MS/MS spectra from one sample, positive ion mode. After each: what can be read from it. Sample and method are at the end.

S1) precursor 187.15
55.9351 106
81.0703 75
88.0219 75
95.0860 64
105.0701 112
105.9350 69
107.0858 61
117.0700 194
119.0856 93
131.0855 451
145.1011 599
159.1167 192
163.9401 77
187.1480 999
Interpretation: By mass alone: 159.1167 C12H15+, 131.0855 C10H11+, 119.0856 C9H11+, 117.0700 C9H9+, 107.0858 C8H11+, 105.0701 C8H9+, 95.0860 C7H11+, 81.0703 C6H9+. No confident formula. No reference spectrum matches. tR 278 s.

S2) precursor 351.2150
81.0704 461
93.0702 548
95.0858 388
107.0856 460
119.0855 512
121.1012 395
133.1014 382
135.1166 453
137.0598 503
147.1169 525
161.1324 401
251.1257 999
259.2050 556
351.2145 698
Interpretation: By mass alone: 161.1324 C12H17+, 119.0855 C9H11+, 107.0856 C8H11+, 95.0858 C7H11+, 93.0702 C7H9+, 81.0704 C6H9+. No confident formula. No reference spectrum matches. tR 236 s.

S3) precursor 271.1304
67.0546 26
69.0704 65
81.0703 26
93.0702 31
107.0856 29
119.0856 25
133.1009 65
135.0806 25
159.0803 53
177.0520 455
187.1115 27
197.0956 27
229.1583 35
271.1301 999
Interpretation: By mass alone: 135.0806 C9H11O+, 119.0856 C9H11+, 107.0856 C8H11+, 93.0702 C7H9+, 81.0703 C6H9+, 69.0704 C5H9+, 67.0546 C5H7+. No confident formula. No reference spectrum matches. tR 239 s.

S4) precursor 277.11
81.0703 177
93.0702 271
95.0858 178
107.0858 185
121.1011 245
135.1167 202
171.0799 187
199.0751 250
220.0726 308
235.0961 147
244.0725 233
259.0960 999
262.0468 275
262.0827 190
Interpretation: By mass alone: 107.0858 C8H11+, 95.0858 C7H11+, 93.0702 C7H9+, 81.0703 C6H9+. No confident formula. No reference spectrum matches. tR 234 s.

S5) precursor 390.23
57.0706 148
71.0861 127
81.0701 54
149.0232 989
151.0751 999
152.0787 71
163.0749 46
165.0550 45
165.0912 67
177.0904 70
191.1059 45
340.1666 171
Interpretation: By mass alone: 81.0701 C6H9+, 71.0861 C5H11+. No confident formula. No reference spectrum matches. tR 275 s.

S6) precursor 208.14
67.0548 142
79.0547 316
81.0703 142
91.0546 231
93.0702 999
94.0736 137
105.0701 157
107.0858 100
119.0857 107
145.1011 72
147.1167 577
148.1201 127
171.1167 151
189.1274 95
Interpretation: No confident formula. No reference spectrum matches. tR 244 s.

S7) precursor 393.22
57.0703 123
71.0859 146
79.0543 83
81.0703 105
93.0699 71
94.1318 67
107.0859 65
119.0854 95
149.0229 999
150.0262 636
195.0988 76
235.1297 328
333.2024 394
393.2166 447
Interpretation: By mass alone: 119.0854 C9H11+, 107.0859 C8H11+, 93.0699 C7H9+, 81.0703 C6H9+, 79.0543 C6H7+, 71.0859 C5H11+, 57.0703 C4H9+. No confident formula. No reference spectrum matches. tR 255 s.

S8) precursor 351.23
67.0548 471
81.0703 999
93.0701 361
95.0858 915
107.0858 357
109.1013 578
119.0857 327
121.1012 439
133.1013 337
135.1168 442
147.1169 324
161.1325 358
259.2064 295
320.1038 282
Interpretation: By mass alone: 161.1325 C12H17+, 119.0857 C9H11+, 109.1013 C8H13+, 107.0858 C8H11+, 95.0858 C7H11+, 93.0701 C7H9+, 81.0703 C6H9+, 67.0548 C5H7+. No confident formula. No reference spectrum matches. tR 270 s.

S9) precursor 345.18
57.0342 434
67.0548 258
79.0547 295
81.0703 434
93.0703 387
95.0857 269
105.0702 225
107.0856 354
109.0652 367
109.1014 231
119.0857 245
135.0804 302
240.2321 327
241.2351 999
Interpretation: By mass alone: 135.0804 C9H11O+, 119.0857 C9H11+, 109.1014 C8H13+, 109.0652 C7H9O+, 107.0856 C8H11+, 105.0702 C8H9+, 95.0857 C7H11+, 93.0703 C7H9+, 81.0703 C6H9+, 79.0547 C6H7+, 67.0548 C5H7+, 57.0342 C3H5O+. No confident formula. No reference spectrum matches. tR 261 s.

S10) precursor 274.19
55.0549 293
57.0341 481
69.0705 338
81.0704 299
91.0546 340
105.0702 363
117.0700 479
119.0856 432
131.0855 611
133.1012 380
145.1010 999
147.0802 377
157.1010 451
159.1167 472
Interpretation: By mass alone: 159.1167 C12H15+, 157.1010 C12H13+, 131.0855 C10H11+, 119.0856 C9H11+, 117.0700 C9H9+, 105.0702 C8H9+, 91.0546 C7H7+, 81.0704 C6H9+, 69.0705 C5H9+, 57.0341 C3H5O+. No confident formula. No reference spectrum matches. tR 247 s.

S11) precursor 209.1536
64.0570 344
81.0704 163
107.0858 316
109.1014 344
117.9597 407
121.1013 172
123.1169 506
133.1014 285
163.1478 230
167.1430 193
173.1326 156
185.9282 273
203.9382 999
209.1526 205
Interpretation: By mass alone: 167.1430 C11H19O+, 163.1478 C12H19+, 123.1169 C9H15+, 109.1014 C8H13+, 107.0858 C8H11+, 81.0704 C6H9+. No confident formula. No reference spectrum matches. tR 237 s.

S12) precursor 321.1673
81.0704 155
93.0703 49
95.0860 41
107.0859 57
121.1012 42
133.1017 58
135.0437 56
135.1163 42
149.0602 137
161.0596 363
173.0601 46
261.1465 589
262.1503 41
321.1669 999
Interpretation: By mass alone: 107.0859 C8H11+, 95.0860 C7H11+, 93.0703 C7H9+, 81.0704 C6H9+. No confident formula. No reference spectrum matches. tR 263 s.

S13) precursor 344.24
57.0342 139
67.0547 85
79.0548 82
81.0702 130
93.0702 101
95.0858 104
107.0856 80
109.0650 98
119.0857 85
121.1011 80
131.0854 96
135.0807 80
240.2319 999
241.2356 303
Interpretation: By mass alone: 135.0807 C9H11O+, 131.0854 C10H11+, 119.0857 C9H11+, 109.0650 C7H9O+, 107.0856 C8H11+, 95.0858 C7H11+, 93.0702 C7H9+, 81.0702 C6H9+, 79.0548 C6H7+, 67.0547 C5H7+. No confident formula. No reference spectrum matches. tR 263 s.

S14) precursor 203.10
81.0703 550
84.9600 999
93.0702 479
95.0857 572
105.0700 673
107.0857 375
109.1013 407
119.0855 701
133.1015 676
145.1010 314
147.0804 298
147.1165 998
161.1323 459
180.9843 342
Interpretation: No confident formula. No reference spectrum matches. tR 226 s.

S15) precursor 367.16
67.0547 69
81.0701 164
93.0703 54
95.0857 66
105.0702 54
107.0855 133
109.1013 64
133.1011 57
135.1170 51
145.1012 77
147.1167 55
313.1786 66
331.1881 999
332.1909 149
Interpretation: By mass alone: 109.1013 C8H13+, 107.0855 C8H11+, 105.0702 C8H9+, 95.0857 C7H11+, 93.0703 C7H9+, 81.0701 C6H9+, 67.0547 C5H7+. No confident formula. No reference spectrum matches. tR 262 s.

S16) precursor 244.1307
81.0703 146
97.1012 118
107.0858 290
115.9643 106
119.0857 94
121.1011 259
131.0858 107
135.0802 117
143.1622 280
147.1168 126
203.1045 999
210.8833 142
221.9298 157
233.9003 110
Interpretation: By mass alone: 135.0802 C9H11O+, 131.0858 C10H11+, 119.0857 C9H11+, 107.0858 C8H11+, 97.1012 C7H13+, 81.0703 C6H9+. No confident formula. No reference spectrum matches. tR 224 s.

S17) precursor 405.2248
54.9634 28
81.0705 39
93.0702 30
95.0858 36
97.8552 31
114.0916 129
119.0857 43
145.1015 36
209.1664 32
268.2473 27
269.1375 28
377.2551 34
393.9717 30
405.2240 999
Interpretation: By mass alone: 119.0857 C9H11+, 114.0916 C6H12NO+, 95.0858 C7H11+, 93.0702 C7H9+, 81.0705 C6H9+. No confident formula. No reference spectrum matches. tR 226 s.

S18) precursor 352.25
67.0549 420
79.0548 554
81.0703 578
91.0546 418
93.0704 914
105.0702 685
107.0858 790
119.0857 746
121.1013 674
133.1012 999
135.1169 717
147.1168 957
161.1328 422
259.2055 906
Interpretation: By mass alone: 161.1328 C12H17+, 119.0857 C9H11+, 107.0858 C8H11+, 105.0702 C8H9+, 93.0704 C7H9+, 91.0546 C7H7+, 81.0703 C6H9+, 79.0548 C6H7+, 67.0549 C5H7+. No confident formula. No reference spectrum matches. tR 260 s.

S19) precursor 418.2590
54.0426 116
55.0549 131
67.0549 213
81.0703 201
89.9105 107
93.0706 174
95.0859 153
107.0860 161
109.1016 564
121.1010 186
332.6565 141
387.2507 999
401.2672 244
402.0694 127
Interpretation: By mass alone: 109.1016 C8H13+, 107.0860 C8H11+, 95.0859 C7H11+, 93.0706 C7H9+, 81.0703 C6H9+, 67.0549 C5H7+, 55.0549 C4H7+. No confident formula. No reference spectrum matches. tR 273 s.

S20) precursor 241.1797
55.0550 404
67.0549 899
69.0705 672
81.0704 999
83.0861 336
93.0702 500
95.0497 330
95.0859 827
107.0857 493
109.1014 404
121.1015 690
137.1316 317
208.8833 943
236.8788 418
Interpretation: By mass alone: 109.1014 C8H13+, 107.0857 C8H11+, 95.0859 C7H11+, 95.0497 C6H7O+, 93.0702 C7H9+, 83.0861 C6H11+, 81.0704 C6H9+, 69.0705 C5H9+, 67.0549 C5H7+. No confident formula. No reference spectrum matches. tR 278 s.

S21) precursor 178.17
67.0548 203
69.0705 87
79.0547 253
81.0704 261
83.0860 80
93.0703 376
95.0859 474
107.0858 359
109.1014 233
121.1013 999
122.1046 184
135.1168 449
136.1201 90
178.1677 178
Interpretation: By mass alone: 109.1014 C8H13+, 107.0858 C8H11+. No confident formula. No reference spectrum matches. tR 279 s.

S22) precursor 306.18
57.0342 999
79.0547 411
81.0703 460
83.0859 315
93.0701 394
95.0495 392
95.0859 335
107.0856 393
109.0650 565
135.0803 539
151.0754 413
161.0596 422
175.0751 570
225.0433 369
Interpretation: By mass alone: 135.0803 C9H11O+, 109.0650 C7H9O+, 107.0856 C8H11+, 95.0859 C7H11+, 95.0495 C6H7O+, 93.0701 C7H9+, 83.0859 C6H11+, 81.0703 C6H9+, 79.0547 C6H7+, 57.0342 C3H5O+. No confident formula. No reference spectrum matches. tR 254 s.

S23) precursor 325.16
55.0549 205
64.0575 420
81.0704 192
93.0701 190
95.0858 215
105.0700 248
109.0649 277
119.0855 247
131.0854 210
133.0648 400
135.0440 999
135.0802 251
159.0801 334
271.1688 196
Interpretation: By mass alone: 135.0802 C9H11O+, 131.0854 C10H11+, 119.0855 C9H11+, 109.0649 C7H9O+, 105.0700 C8H9+, 95.0858 C7H11+, 93.0701 C7H9+, 81.0704 C6H9+, 55.0549 C4H7+. No confident formula. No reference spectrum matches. tR 234 s.

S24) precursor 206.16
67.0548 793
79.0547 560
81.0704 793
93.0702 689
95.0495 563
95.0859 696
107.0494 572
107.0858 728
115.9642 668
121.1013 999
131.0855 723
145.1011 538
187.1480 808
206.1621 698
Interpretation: No confident formula. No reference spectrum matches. tR 279 s.

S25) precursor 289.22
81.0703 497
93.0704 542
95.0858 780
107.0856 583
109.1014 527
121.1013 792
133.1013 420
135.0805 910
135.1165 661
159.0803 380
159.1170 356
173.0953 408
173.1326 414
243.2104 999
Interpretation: By mass alone: 81.0703 C6H9+. No confident formula. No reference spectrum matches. tR 239 s.

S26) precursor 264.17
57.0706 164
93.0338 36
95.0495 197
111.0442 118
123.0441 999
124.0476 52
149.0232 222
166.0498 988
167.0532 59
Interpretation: By mass alone: 123.0441 C7H7O2+, 111.0442 C6H7O2+, 95.0495 C6H7O+. No confident formula. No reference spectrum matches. tR 278 s.

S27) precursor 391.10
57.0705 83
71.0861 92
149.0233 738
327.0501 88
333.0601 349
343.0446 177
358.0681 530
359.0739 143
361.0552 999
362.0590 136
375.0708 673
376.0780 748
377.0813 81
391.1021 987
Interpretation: By mass alone: 71.0861 C5H11+, 57.0705 C4H9+. No confident formula. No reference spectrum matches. tR 223 s.

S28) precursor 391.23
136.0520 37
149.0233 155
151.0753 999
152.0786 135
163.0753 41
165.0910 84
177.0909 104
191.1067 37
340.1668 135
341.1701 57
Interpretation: No confident formula. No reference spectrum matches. tR 273 s.

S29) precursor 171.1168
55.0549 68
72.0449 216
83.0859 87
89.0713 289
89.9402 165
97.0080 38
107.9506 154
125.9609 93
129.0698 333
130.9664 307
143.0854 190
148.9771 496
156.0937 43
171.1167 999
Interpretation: By mass alone: 143.0854 C11H11+, 129.0698 C10H9+. No confident formula. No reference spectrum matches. tR 244 s.

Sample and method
Source: Euphorbiaceae
Acquired on: Q-Exactive Plus
Preparation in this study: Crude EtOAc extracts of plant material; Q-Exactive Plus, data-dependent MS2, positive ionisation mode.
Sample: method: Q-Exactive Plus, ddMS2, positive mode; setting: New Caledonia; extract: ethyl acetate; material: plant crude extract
Title: New Caledonian Euphorbiaceae part1
Keywords: euphorbiaceae, new-caledonia
